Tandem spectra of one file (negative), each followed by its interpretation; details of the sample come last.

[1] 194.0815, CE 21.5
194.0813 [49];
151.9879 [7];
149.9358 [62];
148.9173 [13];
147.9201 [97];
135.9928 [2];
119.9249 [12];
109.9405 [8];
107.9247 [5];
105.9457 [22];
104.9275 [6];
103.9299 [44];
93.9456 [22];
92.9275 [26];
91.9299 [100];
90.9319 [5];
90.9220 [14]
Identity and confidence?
Likely inorganic or metal-containing ion. (p = 0.80) The spectrum may be mixed. RT 24.8 min.

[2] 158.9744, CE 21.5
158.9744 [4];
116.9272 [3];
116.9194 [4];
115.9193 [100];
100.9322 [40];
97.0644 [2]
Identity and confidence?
Likely inorganic or metal-containing ion. (p = 0.80). RT 24.8 min.

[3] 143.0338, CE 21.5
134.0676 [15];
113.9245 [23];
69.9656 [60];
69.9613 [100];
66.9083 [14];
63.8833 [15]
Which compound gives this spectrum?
Likely inorganic or metal-containing ion. This scan alone may not settle the call. (p = 0.78) The spectrum may be mixed. RT 24.8 min.

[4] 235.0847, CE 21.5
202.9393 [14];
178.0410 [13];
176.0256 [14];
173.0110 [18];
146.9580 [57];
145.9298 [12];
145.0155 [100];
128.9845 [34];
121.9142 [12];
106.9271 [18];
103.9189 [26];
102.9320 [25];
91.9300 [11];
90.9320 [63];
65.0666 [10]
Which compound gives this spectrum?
Likely inorganic or metal-containing ion. This scan alone may not settle the call. (p = 0.78). RT 24.8 min.

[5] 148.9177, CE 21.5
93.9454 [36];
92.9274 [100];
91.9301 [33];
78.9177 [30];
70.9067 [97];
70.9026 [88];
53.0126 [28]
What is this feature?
Likely inorganic or metal-containing ion. (p = 0.80). RT 24.8 min.

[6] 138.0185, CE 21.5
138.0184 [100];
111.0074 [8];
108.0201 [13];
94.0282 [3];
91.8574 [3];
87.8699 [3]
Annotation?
Likely inorganic or metal-containing ion. This scan alone may not settle the call. (p = 0.78). RT 24.8 min.

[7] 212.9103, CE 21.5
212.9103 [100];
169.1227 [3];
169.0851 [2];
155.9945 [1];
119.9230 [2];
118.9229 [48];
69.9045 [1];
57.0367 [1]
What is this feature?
Likely inorganic or metal-containing ion. This scan alone may not settle the call. (p = 0.78). RT 24.8 min.

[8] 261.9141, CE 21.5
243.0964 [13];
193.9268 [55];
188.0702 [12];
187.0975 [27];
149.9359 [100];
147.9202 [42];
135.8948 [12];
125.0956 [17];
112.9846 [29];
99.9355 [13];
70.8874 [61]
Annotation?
Likely inorganic or metal-containing ion. (p = 0.80). RT 24.8 min.

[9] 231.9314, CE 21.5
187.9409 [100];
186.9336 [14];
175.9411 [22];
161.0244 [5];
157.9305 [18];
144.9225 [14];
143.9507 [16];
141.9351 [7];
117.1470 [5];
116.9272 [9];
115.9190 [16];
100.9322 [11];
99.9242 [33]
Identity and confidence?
Likely inorganic or metal-containing ion. (p = 0.80). RT 24.8 min.

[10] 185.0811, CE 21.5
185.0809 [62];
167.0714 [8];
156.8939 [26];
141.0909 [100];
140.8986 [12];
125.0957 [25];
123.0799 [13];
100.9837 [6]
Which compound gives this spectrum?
Neutral losses: CO2 to 141.0909. RT 24.8 min.

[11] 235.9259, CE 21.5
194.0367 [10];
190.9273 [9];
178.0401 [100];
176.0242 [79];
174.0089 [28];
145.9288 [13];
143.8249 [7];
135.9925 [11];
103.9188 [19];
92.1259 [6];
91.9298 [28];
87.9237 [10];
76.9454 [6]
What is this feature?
Likely inorganic or metal-containing ion. This scan alone may not settle the call. (p = 0.78). RT 24.8 min.

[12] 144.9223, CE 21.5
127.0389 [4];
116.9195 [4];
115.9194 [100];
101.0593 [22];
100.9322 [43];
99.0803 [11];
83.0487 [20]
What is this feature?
Likely inorganic or metal-containing ion. (p = 0.80). RT 24.8 min.

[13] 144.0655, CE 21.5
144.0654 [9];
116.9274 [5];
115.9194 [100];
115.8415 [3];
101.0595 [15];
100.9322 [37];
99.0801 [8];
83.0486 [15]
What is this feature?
Likely inorganic or metal-containing ion. (p = 0.80). RT 24.8 min.

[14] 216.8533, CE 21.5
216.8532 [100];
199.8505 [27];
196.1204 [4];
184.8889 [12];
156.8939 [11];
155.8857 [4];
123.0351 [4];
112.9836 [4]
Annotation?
Likely inorganic or metal-containing ion. (p = 0.80). RT 24.8 min.

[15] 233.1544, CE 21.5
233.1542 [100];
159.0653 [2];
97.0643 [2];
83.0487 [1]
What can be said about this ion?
Likely inorganic or metal-containing ion. This scan alone may not settle the call. (p = 0.78). RT 24.8 min.

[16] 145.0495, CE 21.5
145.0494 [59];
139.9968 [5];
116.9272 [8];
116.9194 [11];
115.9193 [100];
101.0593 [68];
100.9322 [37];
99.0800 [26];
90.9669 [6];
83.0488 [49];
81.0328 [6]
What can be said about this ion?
Likely inorganic or metal-containing ion. This scan alone may not settle the call. (p = 0.78) The spectrum may be mixed. RT 24.8 min.

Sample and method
Source: Solanum lycopersicum
Instrument: Thermo Q Exactive Plus Orbitrap
Treatment: control (no waterlogging)
Strain: Moneymaker
Material: roots
Method: C30 reversed phase, negative mode
Extract: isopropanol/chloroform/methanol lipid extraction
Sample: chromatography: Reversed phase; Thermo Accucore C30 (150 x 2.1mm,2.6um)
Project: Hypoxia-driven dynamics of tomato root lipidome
